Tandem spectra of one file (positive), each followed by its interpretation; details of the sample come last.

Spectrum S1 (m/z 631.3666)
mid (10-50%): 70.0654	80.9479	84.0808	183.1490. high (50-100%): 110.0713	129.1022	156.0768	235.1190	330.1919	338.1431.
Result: Ion C29H47N10O6+, likely [M+H]+ of C29H46N10O6; structure open. Likely class: Polypeptides. Confidence 0.85. Retention 0.4 min.
Peak assignments: 338.1431: C12H18N8O4+•; 235.1190: C11H15N4O2+; 183.1490: C10H19N2O+; 156.0768: C6H10N3O2+; 129.1022: C6H13N2O+; 110.0713: C5H8N3+; 84.0808: C5H10N+; 70.0654: C4H8N+
Chance of each structure for C29H46N10O6 [M+H]+: CC(C)CC(NC(=O)C1CCCN1C(=O)C(N)Cc1cnc[nH]1)C(=O)NC(CCCCN)C(=O)NC(Cc1cnc[nH]1)C(=O)O (in silico) (0.07); CCC(C)C(NC(=O)C1CCCN1C(=O)C(N)Cc1cnc[nH]1)C(=O)NC(CCCCN)C(=O)NC(Cc1cnc[nH]1)C(=O)O (in silico) (0.03); not listed (0.90)

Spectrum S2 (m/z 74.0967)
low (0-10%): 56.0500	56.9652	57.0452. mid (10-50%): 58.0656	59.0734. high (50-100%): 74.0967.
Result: Ion formula C4H12N+; adduct and structure open. Likely class: Organonitrogen compounds. Confidence 1.00. Retention 0.3 min.
Peak assignments: 74.0967: C4H12N+ (precursor); 58.0656: C3H8N+ (loss of CH4)
Chance of each structure: Tetramethylammonium, C[N+](C)(C)C as [M]+ (0.30); N,N-Dimethylethylamine, CCN(C)C as [M+H]+ (0.09); not listed (0.61)

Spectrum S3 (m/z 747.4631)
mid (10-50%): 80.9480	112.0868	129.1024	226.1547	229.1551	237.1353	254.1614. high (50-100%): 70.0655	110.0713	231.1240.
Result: Low-mass fragments fit 129.1024 C6H13N2O+, 112.0868 C5H10N3+, 110.0713 C5H8N3+, 70.0655 C4H8N+. Commonly read as 110.0713 (histidine immonium), 70.0655 (proline immonium), though other structures fit. Retention 0.6 min.

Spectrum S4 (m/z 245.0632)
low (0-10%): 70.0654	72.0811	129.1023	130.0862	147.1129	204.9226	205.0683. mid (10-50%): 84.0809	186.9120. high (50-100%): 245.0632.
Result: Low-mass fragments fit 70.0654 C4H8N+. Commonly read as 70.0654 (proline immonium), though other structures fit. Retention 0.3 min.

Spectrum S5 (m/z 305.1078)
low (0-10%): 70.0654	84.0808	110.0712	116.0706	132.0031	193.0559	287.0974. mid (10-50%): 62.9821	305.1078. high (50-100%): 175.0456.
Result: Ranked ion formulas (unconfirmed): C12H22N2O3PS+, score 0.32; C14H17N4O2S+, score 0.17. Low-mass fragments fit 116.0706 C5H10NO2+, 70.0654 C4H8N+. Retention 0.6 min.

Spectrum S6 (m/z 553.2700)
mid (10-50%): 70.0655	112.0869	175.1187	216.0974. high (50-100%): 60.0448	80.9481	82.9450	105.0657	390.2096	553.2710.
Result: Low-mass fragments fit 112.0869 C5H10N3+, 105.0657 C3H9N2O2+, 70.0655 C4H8N+, 60.0448 C2H6NO+. Commonly read as 70.0655 (proline immonium), though other structures fit. Retention 0.6 min.

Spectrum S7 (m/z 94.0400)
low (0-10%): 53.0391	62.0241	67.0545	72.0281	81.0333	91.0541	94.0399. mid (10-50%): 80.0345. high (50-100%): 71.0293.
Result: Tentative composition C4H4N3+. Possibly formed in the source. Some main peaks are unassigned, so the spectrum may be mixed. Retention 0.7 min.

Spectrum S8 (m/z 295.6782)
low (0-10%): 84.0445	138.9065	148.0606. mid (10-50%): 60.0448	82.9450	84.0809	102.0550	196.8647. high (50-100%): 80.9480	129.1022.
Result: Low-mass fragments fit 84.0809 C5H10N+, 84.0445 C4H6NO+, 60.0448 C2H6NO+. Commonly read as 84.0809 (lysine or pipecolate immonium), though other structures fit. Retention 0.4 min.

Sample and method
Source given for the study: food fermentation metagenome
MS platform: Q Exactive
Preparation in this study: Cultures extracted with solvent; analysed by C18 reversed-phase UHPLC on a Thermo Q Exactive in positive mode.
Method: C18 RP-UHPLC positive, Q Exactive
Dataset: cheese cultures - Jan 2018
MassIVE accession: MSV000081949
